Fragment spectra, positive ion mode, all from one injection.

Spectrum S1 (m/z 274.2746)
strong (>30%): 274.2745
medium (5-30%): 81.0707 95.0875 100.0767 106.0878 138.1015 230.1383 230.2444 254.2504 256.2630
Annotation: C16H36NO2+; most likely C16H35NO2 as [M+H]+. No structure assigned. Elutes at 9.9 min.

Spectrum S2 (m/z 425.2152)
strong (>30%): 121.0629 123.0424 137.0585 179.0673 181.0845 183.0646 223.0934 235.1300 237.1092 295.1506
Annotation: C20H34NaO8+; most likely C20H34O8 as [M+Na]+. No structure assigned. This scan alone may not settle the call. (p = 0.86). Elutes at 10.0 min.
Peak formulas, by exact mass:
- 121.0629 C6H10NaO+
- 123.0424 C5H8NaO2+
- 137.0585 C6H10NaO2+
- 181.0845 C8H14NaO3+

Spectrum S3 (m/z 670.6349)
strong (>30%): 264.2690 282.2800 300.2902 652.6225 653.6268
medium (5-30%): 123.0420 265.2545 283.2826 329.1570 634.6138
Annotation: Tentative composition C41H84NO5+. This spectrum alone may not be enough to confirm it. Elutes at 10.2 min.

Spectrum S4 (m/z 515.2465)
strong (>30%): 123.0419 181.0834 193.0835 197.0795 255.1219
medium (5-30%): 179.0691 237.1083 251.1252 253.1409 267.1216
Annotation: Tentative composition C21H35N6O9+. This spectrum alone may not be enough to confirm it. (p = 0.75). Elutes at 10.3 min.
Peak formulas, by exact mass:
- 179.0691 C6H7N6O+
- 197.0795 C6H9N6O2+
- 237.1083 C8H17N2O6+
- 255.1219 C9H15N6O3+
- 267.1216 C10H15N6O3+

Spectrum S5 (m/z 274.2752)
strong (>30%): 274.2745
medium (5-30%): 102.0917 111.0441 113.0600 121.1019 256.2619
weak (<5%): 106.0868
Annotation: Tentative composition C16H36NO2+. Elutes at 10.3 min.

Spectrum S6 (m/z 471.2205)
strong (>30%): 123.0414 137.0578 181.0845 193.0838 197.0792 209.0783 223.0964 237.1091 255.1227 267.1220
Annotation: Unknown. Elutes at 10.5 min.

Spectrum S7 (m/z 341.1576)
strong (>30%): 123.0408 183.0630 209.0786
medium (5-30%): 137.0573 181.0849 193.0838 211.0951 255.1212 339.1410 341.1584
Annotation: Tentative composition C15H26NaO7+. This spectrum alone may not be enough to confirm it. (p = 0.65). Elutes at 10.7 min.
Peak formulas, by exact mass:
- 137.0573 C6H10NaO2+
- 181.0849 C8H14NaO3+
- 183.0630 C7H12NaO4+
- 193.0838 C9H14NaO3+
- 209.0786 C9H14NaO4+
- 211.0951 C9H16NaO4+
- 255.1212 C11H20NaO5+ (C4H6O2 lost)
- 341.1584 C15H26NaO7+ (precursor)

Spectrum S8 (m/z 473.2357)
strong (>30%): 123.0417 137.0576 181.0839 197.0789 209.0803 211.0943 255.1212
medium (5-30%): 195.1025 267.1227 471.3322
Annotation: Unknown. Elutes at 10.8 min.

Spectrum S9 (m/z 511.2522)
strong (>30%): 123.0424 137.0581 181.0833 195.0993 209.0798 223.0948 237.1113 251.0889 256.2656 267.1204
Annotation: Unassigned. Elutes at 11.7 min.

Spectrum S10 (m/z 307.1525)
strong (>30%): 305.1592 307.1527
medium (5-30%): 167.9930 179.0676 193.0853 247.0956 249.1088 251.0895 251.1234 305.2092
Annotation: Tentative composition C15H24NaO5+. This spectrum alone may not be enough to confirm it. Elutes at 12.1 min.

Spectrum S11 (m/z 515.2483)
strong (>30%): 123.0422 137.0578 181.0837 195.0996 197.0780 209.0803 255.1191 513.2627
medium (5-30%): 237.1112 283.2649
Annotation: Tentative composition C21H35N6O9+. This spectrum alone may not be enough to confirm it. (p = 0.73). Elutes at 12.1 min.
Peak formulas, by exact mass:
- 181.0837 C6H9N6O+
- 195.0996 C7H11N6O+
- 209.0803 C9H11N3O3+•
- 237.1112 C9H13N6O2+
- 255.1191 C8H19N2O7+

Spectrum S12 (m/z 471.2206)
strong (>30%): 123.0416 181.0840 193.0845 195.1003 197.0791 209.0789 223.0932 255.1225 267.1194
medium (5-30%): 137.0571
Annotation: No annotation. Elutes at 12.1 min.

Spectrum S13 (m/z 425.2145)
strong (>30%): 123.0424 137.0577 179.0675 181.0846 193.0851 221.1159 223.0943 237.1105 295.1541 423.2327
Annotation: Tentative composition C20H34NaO8+. This scan alone may not settle the call. (p = 0.63). Elutes at 12.1 min.
Peak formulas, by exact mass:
- 123.0424 C5H8NaO2+
- 137.0577 C6H10NaO2+
- 181.0846 C8H14NaO3+
- 193.0851 C9H14NaO3+
- 221.1159 C11H18NaO3+
- 223.0943 C10H16NaO4+
- 237.1105 C11H18NaO4+
- 295.1541 C16H23O5+

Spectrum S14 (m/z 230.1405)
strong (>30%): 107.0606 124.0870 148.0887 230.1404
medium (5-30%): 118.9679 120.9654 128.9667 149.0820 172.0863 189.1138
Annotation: Tentative composition C12H16N5+. This scan alone may not settle the call. (p = 0.81). Elutes at 12.3 min.
Peak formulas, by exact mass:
- 107.0606 C6H7N2+
- 124.0870 C6H10N3+
- 149.0820 C7H9N4+ (C5H7N lost)
- 189.1138 C10H13N4+ (C2H3N lost)
- 230.1404 C12H16N5+ (precursor)

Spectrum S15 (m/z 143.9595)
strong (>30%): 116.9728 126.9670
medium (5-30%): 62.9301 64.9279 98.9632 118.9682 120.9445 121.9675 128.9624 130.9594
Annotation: Reads as inorganic or metal-containing ion. (p = 0.80). Elutes at 12.3 min.

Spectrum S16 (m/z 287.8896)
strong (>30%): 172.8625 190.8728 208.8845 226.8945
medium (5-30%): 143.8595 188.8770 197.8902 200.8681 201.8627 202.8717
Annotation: Reads as inorganic or metal-containing ion. (p = 0.80). Elutes at 12.5 min.

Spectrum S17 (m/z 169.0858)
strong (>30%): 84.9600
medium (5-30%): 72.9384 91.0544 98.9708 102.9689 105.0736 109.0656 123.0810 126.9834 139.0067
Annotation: Precursor loses CH2O2 to 123.0810. Small ions: 123.0810 C8H11O+, 109.0656 C7H9O+, 91.0544 C7H7+. Elutes at 12.5 min.

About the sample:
Source: Mus musculus
Mass spectrometer: maXis
Study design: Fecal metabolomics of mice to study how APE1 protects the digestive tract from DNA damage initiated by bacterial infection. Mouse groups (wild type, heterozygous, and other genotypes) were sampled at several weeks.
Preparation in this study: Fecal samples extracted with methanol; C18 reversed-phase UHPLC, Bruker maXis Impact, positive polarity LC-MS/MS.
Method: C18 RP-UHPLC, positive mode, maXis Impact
Material: feces
Extract: methanol
Study: SEED Mouse Fecal
Accession: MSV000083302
